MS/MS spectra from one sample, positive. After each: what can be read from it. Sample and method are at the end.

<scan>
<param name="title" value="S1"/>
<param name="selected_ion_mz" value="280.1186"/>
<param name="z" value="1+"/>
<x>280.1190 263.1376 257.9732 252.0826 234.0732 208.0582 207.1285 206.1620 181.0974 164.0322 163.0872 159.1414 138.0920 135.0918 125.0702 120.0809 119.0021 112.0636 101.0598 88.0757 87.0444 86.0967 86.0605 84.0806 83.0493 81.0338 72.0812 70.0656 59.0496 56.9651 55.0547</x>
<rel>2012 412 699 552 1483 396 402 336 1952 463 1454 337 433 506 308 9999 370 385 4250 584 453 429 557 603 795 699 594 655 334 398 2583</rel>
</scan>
Tentative composition C14H18NO5+. This scan alone may not settle the call. tR 29 s.
Annotated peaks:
- 55.0547: C4H7+
- 70.0656: C4H8N+
- 72.0812: C4H10N+
- 81.0338: C5H5O+
- 83.0493: C5H7O+
- 84.0806: C5H10N+
- 86.0605: C4H8NO+
- 86.0967: C5H12N+
- 87.0444: C4H7O2+
- 88.0757: C4H10NO+
- 101.0598: C5H9O2+
- 120.0809: C8H10N+
- 138.0920: C8H12NO+
- 280.1190: C14H18NO5+ precursor

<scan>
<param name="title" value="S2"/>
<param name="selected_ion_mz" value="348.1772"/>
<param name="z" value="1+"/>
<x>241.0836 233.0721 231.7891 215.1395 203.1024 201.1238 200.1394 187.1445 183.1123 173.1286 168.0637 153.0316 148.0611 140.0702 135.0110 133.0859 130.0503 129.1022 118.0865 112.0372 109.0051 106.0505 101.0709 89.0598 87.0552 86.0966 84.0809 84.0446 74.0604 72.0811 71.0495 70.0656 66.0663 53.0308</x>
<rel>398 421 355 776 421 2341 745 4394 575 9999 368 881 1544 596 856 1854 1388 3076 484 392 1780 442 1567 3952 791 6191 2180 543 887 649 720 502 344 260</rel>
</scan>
Ion C14H26N3O7+, likely [M+H]+ of C14H25N3O7; structure open. Likely class: Polypeptides. tR 29 s.
Candidates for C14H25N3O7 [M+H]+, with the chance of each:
- Leu-Ser-Glu, CC(C)CC(N)C(=O)NC(CO)C(=O)NC(CCC(=O)O)C(=O)O: 0.17
- something else: 0.83
Annotated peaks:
- 70.0656: C4H8N+
- 71.0495: C4H7O+
- 72.0811: C4H10N+
- 74.0604: C3H8NO+
- 84.0446: C4H6NO+
- 84.0809: C5H10N+
- 86.0966: C5H12N+
- 87.0552: C3H7N2O+
- 89.0598: C4H9O2+
- 101.0709: C4H9N2O+
- 106.0505: C3H8NO3+
- 118.0865: C5H12NO2+
- 129.1022: C6H13N2O+
- 130.0503: C5H8NO3+
- 140.0702: C7H10NO2+
- 148.0611: C5H10NO4+
- 173.1286: C8H17N2O2+
- 183.1123: C9H15N2O2+
- 187.1445: C9H19N2O2+
- 200.1394: C9H18N3O2+
- 201.1238: C9H17N2O3+
- 203.1024: C8H15N2O4+
- 215.1395: C10H19N2O3+

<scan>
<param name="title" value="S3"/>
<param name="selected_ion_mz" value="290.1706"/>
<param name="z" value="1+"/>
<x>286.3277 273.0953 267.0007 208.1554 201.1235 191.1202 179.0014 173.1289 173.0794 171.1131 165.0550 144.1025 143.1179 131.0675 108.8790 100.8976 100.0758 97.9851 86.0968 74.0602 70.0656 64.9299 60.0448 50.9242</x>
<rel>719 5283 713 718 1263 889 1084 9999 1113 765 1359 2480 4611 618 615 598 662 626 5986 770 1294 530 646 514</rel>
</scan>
Ion C12H24N3O5+, likely [M+H]+ of C12H23N3O5; structure open. tR 32 s.
Candidates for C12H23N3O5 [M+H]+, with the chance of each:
- Ser-Ile-Ala, CCC(C)C(NC(=O)C(N)CO)C(=O)NC(C)C(=O)O: 0.27
- Leu-Ser-Ala, CC(C)CC(N)C(=O)NC(CO)C(=O)NC(C)C(=O)O: 0.08
- Ser-Leu-Ala, CC(C)CC(NC(=O)C(N)CO)C(=O)NC(C)C(=O)O: 0.07
- COC(=O)CNC(=O)C(CC(C)C)NC(=O)C(N)CO (in silico): 0.04
- something else: 0.54
Annotated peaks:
- 60.0448: C2H6NO+
- 70.0656: C4H8N+
- 74.0602: C3H8NO+
- 86.0968: C5H12N+
- 100.0758: C5H10NO+
- 143.1179: C7H15N2O+
- 144.1025: C7H14NO2+
- 165.0550: C9H9O3+
- 171.1131: C8H15N2O2+
- 173.1289: C8H17N2O2+
- 201.1235: C9H17N2O3+ (loss of C3H7NO2)
- 208.1554: C9H22NO4+ (loss of C3H2N2O)

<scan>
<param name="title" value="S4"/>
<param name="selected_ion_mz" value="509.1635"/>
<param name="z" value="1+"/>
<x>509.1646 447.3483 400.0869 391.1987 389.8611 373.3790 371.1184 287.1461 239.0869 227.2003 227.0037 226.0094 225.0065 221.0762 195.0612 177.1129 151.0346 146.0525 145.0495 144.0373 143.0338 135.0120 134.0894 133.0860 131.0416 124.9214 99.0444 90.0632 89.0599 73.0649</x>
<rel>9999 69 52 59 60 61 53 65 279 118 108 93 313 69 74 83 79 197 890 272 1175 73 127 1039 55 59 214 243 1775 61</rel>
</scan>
Small ions: 99.0444 C5H7O2+, 89.0599 C4H9O2+. Often a marker: 89.0599 (polyethylene glycol unit); isomers are possible. tR 132 s.

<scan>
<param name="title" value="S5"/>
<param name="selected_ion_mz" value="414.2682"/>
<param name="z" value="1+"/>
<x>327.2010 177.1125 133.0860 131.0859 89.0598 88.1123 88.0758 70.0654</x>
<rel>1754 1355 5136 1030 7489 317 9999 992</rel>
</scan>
Tentative composition C18H40NO9+. tR 133 s.
Candidates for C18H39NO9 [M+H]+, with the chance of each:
- NCCOCCOCCOCCOCCOCCOCCOCCOCCO: 0.30
- OCCOCCOCCNCCOCCOCCOCCOCCOCCO: 0.16
- OCCOCCOCCOCCNCCOCCOCCOCCOCCO: 0.10
- something else: 0.44
Annotated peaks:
- 70.0654: C4H8N+
- 88.0758: C4H10NO+
- 89.0598: C4H9O2+
- 131.0859: C10H11+
- 327.2010: C14H31O8+ (loss of C4H9NO)

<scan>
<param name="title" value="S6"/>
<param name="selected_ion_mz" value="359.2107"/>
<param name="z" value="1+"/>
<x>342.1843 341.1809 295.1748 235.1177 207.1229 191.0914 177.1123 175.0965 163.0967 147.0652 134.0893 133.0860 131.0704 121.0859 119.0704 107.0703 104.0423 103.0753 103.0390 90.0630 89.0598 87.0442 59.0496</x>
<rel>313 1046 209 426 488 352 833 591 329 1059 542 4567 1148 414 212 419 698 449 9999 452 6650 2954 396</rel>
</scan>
Small ions: 131.0704 C6H11O3+, 103.0390 C4H7O3+, 89.0598 C4H9O2+, 87.0442 C4H7O2+. Often a marker: 89.0598 (polyethylene glycol unit); isomers are possible. tR 137 s.

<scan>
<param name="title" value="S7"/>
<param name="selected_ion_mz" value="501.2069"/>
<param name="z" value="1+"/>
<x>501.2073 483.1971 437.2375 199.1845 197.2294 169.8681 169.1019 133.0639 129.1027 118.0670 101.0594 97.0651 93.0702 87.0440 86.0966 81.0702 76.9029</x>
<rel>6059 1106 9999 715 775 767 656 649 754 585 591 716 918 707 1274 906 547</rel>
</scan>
Neutral losses: H2O to 483.1971. Small ions: 169.1019 C13H13+, 129.1027 C6H13N2O+, 97.0651 C6H9O+, 93.0702 C7H9+, 87.0440 C4H7O2+, 86.0966 C5H12N+, 81.0702 C6H9+. tR 139 s.

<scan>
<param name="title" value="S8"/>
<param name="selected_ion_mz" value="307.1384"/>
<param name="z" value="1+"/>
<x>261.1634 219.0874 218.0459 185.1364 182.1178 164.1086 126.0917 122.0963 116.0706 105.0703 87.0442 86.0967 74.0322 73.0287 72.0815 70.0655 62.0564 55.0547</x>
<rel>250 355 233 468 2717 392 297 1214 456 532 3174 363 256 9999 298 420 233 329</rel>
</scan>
Small ions: 122.0963 C8H12N+, 105.0703 C8H9+, 87.0442 C4H7O2+, 73.0287 C3H5O2+. tR 144 s.

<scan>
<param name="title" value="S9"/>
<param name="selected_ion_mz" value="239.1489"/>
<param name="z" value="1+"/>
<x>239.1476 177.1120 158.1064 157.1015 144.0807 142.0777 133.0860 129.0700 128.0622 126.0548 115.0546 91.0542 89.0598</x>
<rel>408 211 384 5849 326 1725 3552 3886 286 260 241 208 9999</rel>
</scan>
[M+H]+ of C10H22O6; best candidate, uncertain: pentaethylene glycol, OCCOCCOCCOCCOCCO. tR 152 s.
Candidates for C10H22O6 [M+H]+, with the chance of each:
- pentaethylene glycol, OCCOCCOCCOCCOCCO: 0.56
- something else: 0.44
Annotated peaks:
- 89.0598: C4H9O2+
- 239.1476: C10H23O6+ precursor

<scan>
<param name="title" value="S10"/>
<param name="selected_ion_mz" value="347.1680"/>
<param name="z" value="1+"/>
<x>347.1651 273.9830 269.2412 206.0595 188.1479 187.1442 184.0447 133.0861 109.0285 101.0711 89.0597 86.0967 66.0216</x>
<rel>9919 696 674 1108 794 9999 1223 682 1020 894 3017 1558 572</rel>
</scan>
Small ions: 109.0285 C6H5O2+, 101.0711 C4H9N2O+, 89.0597 C4H9O2+, 86.0967 C5H12N+. Often a marker: 89.0597 (polyethylene glycol unit), 86.0967 (leucine or isoleucine immonium); isomers are possible. tR 156 s.

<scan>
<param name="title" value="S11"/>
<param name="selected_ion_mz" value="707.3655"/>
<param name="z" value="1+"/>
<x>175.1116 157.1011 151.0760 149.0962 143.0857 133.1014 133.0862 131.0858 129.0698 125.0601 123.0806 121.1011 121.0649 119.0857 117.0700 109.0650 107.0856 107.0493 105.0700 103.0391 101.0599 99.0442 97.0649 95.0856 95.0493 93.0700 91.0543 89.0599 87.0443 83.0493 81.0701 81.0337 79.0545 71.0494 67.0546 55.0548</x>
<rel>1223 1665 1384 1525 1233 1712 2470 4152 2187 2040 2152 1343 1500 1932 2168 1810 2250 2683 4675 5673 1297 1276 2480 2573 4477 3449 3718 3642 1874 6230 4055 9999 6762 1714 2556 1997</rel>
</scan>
Formula candidates: C37H55O13+, score 0.14. Small ions: 157.1011 C12H13+, 151.0760 C9H11O2+, 149.0962 C10H13O+, 143.0857 C11H11+, 131.0858 C10H11+, 129.0698 C10H9+, 125.0601 C7H9O2+, 123.0806 C8H11O+, 121.1011 C9H13+, 121.0649 C8H9O+, 119.0857 C9H11+, 117.0700 C9H9+, 109.0650 C7H9O+, 107.0856 C8H11+, 107.0493 C7H7O+, 105.0700 C8H9+, 103.0391 C4H7O3+, 101.0599 C5H9O2+, 99.0442 C5H7O2+, 97.0649 C6H9O+, 95.0856 C7H11+, 95.0493 C6H7O+, 93.0700 C7H9+, 91.0543 C7H7+, 89.0599 C4H9O2+, 87.0443 C4H7O2+, 83.0493 C5H7O+, 81.0701 C6H9+, 81.0337 C5H5O+, 79.0545 C6H7+, 71.0494 C4H7O+, 67.0546 C5H7+, 55.0548 C4H7+. Often a marker: 91.0543 (benzyl or tropylium), 89.0599 (polyethylene glycol unit); isomers are possible. tR 195 s.

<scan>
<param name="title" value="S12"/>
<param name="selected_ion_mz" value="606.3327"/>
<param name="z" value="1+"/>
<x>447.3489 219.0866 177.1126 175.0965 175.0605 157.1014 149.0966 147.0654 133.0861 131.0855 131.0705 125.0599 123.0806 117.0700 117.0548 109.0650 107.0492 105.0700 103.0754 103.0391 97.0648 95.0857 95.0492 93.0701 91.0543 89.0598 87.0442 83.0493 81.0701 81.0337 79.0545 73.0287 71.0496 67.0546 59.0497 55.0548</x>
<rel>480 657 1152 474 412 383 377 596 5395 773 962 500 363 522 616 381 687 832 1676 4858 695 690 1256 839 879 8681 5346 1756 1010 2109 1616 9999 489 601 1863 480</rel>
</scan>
Ion C25H52NO15+, likely [M+NH4]+ of C25H48O15; structure open. Likely class: Carboxylic acids and derivatives. tR 196 s.
Candidates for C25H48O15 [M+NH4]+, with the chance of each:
- O=COCCOCCOCCOCCOCCOCCOCCOCCOCCOCCOCCOCC(=O)O (in silico): 0.15
- COC(=O)COCCOCCOCCOCCOCCOCCOCCOCCOCCOCCOCC(=O)O: 0.07
- something else: 0.78
Annotated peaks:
- 55.0548: C4H7+
- 59.0497: C3H7O+
- 67.0546: C5H7+
- 71.0496: C4H7O+
- 73.0287: C3H5O2+
- 79.0545: C6H7+
- 81.0337: C5H5O+
- 81.0701: C6H9+
- 83.0493: C5H7O+
- 87.0442: C4H7O2+
- 89.0598: C4H9O2+
- 91.0543: C7H7+
- 93.0701: C7H9+
- 95.0492: C6H7O+
- 95.0857: C7H11+
- 97.0648: C6H9O+
- 103.0391: C4H7O3+
- 103.0754: C5H11O2+
- 105.0700: C8H9+
- 107.0492: C7H7O+
- 117.0548: C5H9O3+
- 117.0700: C9H9+
- 125.0599: C7H9O2+
- 131.0705: C6H11O3+
- 131.0855: C10H11+
- 147.0654: C6H11O4+
- 175.0605: C7H11O5+
- 175.0965: C8H15O4+
- 219.0866: C9H15O6+

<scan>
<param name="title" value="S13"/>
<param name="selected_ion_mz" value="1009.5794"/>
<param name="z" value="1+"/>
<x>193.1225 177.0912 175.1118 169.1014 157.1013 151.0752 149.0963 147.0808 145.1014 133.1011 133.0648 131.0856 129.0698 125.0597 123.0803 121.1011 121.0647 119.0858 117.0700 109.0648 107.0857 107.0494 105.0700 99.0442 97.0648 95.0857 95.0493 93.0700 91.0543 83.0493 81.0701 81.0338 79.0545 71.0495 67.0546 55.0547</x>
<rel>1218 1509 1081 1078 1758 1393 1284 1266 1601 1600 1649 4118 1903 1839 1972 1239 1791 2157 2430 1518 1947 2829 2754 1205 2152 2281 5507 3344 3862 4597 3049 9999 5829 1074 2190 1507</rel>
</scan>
Tentative composition C44H90NaO23+. Another ion of the same compound would help confirm this. tR 212 s.
Annotated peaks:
- 55.0547: C4H7+
- 67.0546: C5H7+
- 71.0495: C4H7O+
- 79.0545: C6H7+
- 81.0338: C5H5O+
- 81.0701: C6H9+
- 83.0493: C5H7O+
- 91.0543: C7H7+
- 93.0700: C7H9+
- 95.0493: C6H7O+
- 95.0857: C7H11+
- 97.0648: C6H9O+
- 99.0442: C5H7O2+
- 105.0700: C8H9+
- 107.0494: C7H7O+
- 107.0857: C8H11+
- 109.0648: C7H9O+
- 117.0700: C9H9+
- 119.0858: C9H11+
- 121.0647: C8H9O+
- 121.1011: C9H13+
- 123.0803: C8H11O+
- 125.0597: C7H9O2+
- 129.0698: C10H9+
- 131.0856: C10H11+
- 133.0648: C9H9O+
- 145.1014: C11H13+
- 147.0808: C10H11O+
- 149.0963: C10H13O+
- 151.0752: C9H11O2+
- 157.1013: C12H13+
- 169.1014: C13H13+
- 175.1118: C12H15O+
- 177.0912: C11H13O2+
- 193.1225: C12H17O2+

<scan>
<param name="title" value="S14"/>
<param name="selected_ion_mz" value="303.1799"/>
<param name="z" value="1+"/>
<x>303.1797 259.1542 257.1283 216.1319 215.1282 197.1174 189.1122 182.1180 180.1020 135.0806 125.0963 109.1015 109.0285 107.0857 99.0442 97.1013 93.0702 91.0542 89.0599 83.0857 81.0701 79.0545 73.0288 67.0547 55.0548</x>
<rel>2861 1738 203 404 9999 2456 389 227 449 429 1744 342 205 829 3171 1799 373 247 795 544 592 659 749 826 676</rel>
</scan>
Ion C15H27O6+, likely [M+H]+ of C15H26O6; structure open. tR 229 s.
Candidates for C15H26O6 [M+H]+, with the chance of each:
- O=C1CCCCCCCC(=O)OCCOCCOCCO1 (in silico): 0.17
- something else: 0.83
Annotated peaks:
- 55.0548: C4H7+
- 67.0547: C5H7+
- 73.0288: C3H5O2+
- 79.0545: C6H7+
- 81.0701: C6H9+
- 83.0857: C6H11+
- 89.0599: C4H9O2+
- 97.1013: C7H13+
- 99.0442: C5H7O2+
- 107.0857: C8H11+
- 125.0963: C8H13O+
- 135.0806: C9H11O+
- 197.1174: C11H17O3+
- 215.1282: C11H19O4+ (loss of C4H8O2)
- 259.1542: C13H23O5+ (loss of C2H4O)
- 303.1797: C15H27O6+ precursor

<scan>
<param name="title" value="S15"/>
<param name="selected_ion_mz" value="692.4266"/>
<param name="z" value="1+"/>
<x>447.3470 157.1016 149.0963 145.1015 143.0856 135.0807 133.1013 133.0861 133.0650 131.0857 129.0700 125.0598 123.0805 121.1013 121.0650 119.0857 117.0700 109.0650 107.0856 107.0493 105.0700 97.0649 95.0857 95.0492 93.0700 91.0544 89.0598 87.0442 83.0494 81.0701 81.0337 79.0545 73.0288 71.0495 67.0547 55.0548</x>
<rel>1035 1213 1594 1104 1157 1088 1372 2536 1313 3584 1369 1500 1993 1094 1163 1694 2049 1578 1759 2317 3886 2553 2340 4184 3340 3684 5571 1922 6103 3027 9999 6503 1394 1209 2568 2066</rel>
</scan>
Formula candidates: C38H63NO8P+, score 0.39. Small ions: 157.1016 C12H13+, 149.0963 C10H13O+, 145.1015 C11H13+, 143.0856 C11H11+, 135.0807 C9H11O+, 131.0857 C10H11+, 129.0700 C10H9+, 125.0598 C7H9O2+, 123.0805 C8H11O+, 121.1013 C9H13+, 121.0650 C8H9O+, 119.0857 C9H11+, 117.0700 C9H9+, 109.0650 C7H9O+, 107.0856 C8H11+, 107.0493 C7H7O+, 105.0700 C8H9+, 97.0649 C6H9O+, 95.0857 C7H11+, 95.0492 C6H7O+, 93.0700 C7H9+, 91.0544 C7H7+, 89.0598 C4H9O2+, 87.0442 C4H7O2+, 83.0494 C5H7O+, 81.0701 C6H9+, 81.0337 C5H5O+, 79.0545 C6H7+, 73.0288 C3H5O2+, 71.0495 C4H7O+, 67.0547 C5H7+, 55.0548 C4H7+. Often a marker: 91.0544 (benzyl or tropylium), 89.0598 (polyethylene glycol unit); isomers are possible. tR 231 s.

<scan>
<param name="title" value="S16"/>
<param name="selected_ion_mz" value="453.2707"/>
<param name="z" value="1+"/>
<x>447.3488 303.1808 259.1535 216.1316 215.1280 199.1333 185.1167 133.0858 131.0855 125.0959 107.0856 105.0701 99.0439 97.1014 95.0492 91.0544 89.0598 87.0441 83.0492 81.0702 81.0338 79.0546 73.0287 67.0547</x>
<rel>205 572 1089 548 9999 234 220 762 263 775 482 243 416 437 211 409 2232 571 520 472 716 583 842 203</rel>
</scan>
Ion C21H41O10+, likely [M+H]+ of C21H40O10; structure open. tR 235 s.
Candidates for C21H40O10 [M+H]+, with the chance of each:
- O=C(CCCCCCCC(=O)OCCOCCOCCO)OCCOCCOCCO (in silico): 0.09
- O=C(CCCCCCCC(=O)OCCOCCOCCOCCO)OCCOCCO (in silico): 0.07
- something else: 0.84
Annotated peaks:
- 73.0287: C3H5O2+
- 79.0546: C6H7+
- 81.0338: C5H5O+
- 81.0702: C6H9+
- 83.0492: C5H7O+
- 87.0441: C4H7O2+
- 89.0598: C4H9O2+
- 91.0544: C7H7+
- 97.1014: C7H13+
- 99.0439: C5H7O2+
- 107.0856: C8H11+
- 125.0959: C8H13O+
- 215.1280: C11H19O4+
- 259.1535: C13H23O5+
- 303.1808: C15H27O6+

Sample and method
Organism or sample type: Homo sapiens
Acquired on: Q Exactive
Sample: extract: 90% ethanol; swab type: S1; material: feces; method: C18 RP-UHPLC Q Exactive positive
Title: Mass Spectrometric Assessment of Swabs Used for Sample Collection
